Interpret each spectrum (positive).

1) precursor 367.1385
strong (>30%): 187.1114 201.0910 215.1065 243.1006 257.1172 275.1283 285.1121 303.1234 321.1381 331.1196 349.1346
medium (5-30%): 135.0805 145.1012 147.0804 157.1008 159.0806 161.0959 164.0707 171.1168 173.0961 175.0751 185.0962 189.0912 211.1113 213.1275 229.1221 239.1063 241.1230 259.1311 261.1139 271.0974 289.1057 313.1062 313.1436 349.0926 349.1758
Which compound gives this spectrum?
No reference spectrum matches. No formula scored well. Precursor loses 3 H2O to 313.1062, CH2O2 + H2O to 303.1234. By mass alone: 171.1168 C13H15+, 135.0805 C9H11O+. RT 221 s.

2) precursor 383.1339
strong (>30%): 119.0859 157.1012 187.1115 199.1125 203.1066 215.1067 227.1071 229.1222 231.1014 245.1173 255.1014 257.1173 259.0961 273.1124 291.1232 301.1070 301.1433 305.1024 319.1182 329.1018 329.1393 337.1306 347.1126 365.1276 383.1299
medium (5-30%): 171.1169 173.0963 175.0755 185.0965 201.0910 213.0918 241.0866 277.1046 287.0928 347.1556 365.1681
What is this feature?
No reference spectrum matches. No formula scored well. Precursor loses 2 H2O to 347.1126, 3 H2O to 329.1018, CH2O2 + H2O to 319.1182. By mass alone: 171.1169 C13H15+, 119.0859 C9H11+. RT 227 s.

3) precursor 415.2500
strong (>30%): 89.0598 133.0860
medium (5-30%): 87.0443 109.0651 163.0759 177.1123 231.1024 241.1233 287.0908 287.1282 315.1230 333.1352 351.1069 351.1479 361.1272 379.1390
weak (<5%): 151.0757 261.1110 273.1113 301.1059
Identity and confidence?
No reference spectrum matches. No formula scored well. By mass alone: 133.0860 C6H13O3+, 109.0651 C7H9O+, 89.0598 C4H9O2+, 87.0443 C4H7O2+. Commonly read as 133.0860 (polyethylene glycol unit), 89.0598 (polyethylene glycol unit), though other structures fit. RT 229 s.

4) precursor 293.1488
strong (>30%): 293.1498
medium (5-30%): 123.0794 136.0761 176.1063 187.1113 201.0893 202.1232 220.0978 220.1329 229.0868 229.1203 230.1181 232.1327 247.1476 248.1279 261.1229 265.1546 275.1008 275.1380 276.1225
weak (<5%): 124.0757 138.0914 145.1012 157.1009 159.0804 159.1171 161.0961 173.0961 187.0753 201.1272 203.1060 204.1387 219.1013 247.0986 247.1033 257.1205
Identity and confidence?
C15H21N2O4+; most likely C15H20N2O4 as [M+H]+. No structure assigned. Estimated probability 0.73. RT 218 s.
Structure candidates for C15H20N2O4 [M+H]+, most likely first: 0.06 Bripiodionen, CC(C)C1OC(=C2C(=O)C(CC(N)=O)N=C2O)C=CC1C | 0.05 Epiderstatin, CC1CC(C)C(O)=NC1=CC(=O)CC1CC(=O)N=C(O)C1 | 0.89 not listed
Fragment ions: 293.1498 C15H21N2O4+ precursor | 276.1225 C15H18NO4+ (loss of NH3) | 265.1546 C14H21N2O3+ (loss of CO) | 261.1229 C14H17N2O3+ (loss of CH4O) | 248.1279 C14H18NO3+ (loss of CH3NO) | 232.1327 C14H18NO2+ (loss of CH3NO2) | 230.1181 C14H16NO2+ (loss of CH5NO2) | 229.0868 C14H13O3+ (loss of CH8N2O) | 220.1329 C13H18NO2+ (loss of C2H3NO2) | 220.0978 C12H14NO3+ (loss of C3H7NO) | 219.1013 C13H15O3+ (loss of C2H6N2O) | 204.1387 C13H18NO+ (loss of C2H3NO3) | 203.1060 C13H15O2+ (loss of C2H6N2O2) | 202.1232 C13H16NO+ (loss of C2H5NO3) | 201.1272 C14H17O+ (loss of CH4N2O3) | 187.1113 C13H15O+ (loss of C2H6N2O3) | 187.0753 C12H11O2+ (loss of C3H10N2O2) | 176.1063 C11H14NO+ (loss of C4H7NO3) | 173.0961 C12H13O+ (loss of C3H8N2O3) | 161.0961 C11H13O+ (loss of C4H8N2O3) | 159.1171 C12H15+ (loss of C3H6N2O4) | 159.0804 C11H11O+ (loss of C4H10N2O3) | 138.0914 C8H12NO+ (loss of C7H9NO3) | 136.0761 C8H10NO+ (loss of C7H11NO3) | 124.0757 C7H10NO+ (loss of C8H11NO3)

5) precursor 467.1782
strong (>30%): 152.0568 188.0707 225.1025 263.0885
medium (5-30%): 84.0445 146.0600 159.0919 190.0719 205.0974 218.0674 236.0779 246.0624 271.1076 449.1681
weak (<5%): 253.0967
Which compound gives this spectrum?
C21H23N8O5+; most likely C21H22N8O5 as [M+H]+. No structure assigned. Class: Carboxylic acids and derivatives. Estimated probability 0.83. RT 220 s.
Fragment ions: 449.1681 C21H21N8O4+ (loss of H2O) | 271.1076 C15H15N2O3+ (loss of C6H8N6O2) | 263.0885 C10H11N6O3+ | 253.0967 C15H13N2O2+ | 246.0624 C10H8N5O3+ | 236.0779 C9H10N5O3+ | 225.1025 C14H13N2O+ | 218.0674 C9H8N5O2+ | 205.0974 C11H13N2O2+ | 188.0707 C11H10NO2+ | 159.0919 C10H11N2+ | 152.0568 C5H6N5O+ | 146.0600 C9H8NO+ | 84.0445 C4H6NO+

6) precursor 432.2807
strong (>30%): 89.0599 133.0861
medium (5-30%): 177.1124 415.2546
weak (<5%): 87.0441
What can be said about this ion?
[M+NH4]+ of C18H38O10, probably Nonaethylene glycol, OCCOCCOCCOCCOCCOCCOCCOCCOCCO. Estimated probability 0.88. RT 227 s.
Structure candidates for C18H38O10 [M+NH4]+, most likely first: 0.88 Nonaethylene glycol, OCCOCCOCCOCCOCCOCCOCCOCCOCCO | 0.12 not listed
Fragment ions: 415.2546 C18H39O10+ (loss of NH3) | 177.1124 C8H17O4+ (piece *CCOCCOCCOCCO) | 133.0861 C6H13O3+ (piece *CCOCCOCCO) | 89.0599 C4H9O2+ (piece *CCOCCO) | 87.0441 C4H7O2+

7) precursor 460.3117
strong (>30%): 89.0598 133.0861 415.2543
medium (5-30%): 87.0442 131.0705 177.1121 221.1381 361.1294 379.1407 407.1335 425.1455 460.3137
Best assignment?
Tentatively PEG-10EO, CCOCCOCCOCCOCCOCCOCCOCCOCCOCCO (C20H42O10, [M+NH4]+). Estimated probability 0.52. RT 228 s.
Structure candidates for C20H42O10 [M+NH4]+, most likely first: 0.52 PEG-10EO, CCOCCOCCOCCOCCOCCOCCOCCOCCOCCO | 0.48 not listed
Fragment ions: 460.3137 C20H46NO10+ precursor | 415.2543 C18H39O10+ (loss of C2H7N) | 221.1381 C10H21O5+ | 177.1121 C8H17O4+ | 133.0861 C6H13O3+ | 131.0705 C6H11O3+ | 89.0598 C4H9O2+ | 87.0442 C4H7O2+

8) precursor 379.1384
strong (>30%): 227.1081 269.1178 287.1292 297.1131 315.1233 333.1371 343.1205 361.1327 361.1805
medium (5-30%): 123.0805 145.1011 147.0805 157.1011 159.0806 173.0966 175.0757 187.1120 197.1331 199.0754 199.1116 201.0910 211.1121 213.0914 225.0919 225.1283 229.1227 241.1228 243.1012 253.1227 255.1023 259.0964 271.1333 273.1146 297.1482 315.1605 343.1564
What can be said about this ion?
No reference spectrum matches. No formula scored well. Precursor loses CH2O2 + H2O to 315.1233, C6H12O6 to 199.0754. By mass alone: 123.0805 C8H11O+. RT 222 s.

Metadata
Source given for the study: environmental samples
Instrument: Q Exactive
Study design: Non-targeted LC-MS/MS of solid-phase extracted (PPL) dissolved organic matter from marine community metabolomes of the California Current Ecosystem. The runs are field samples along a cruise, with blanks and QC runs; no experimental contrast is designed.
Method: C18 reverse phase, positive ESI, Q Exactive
Material: seawater dissolved organic matter
Extract: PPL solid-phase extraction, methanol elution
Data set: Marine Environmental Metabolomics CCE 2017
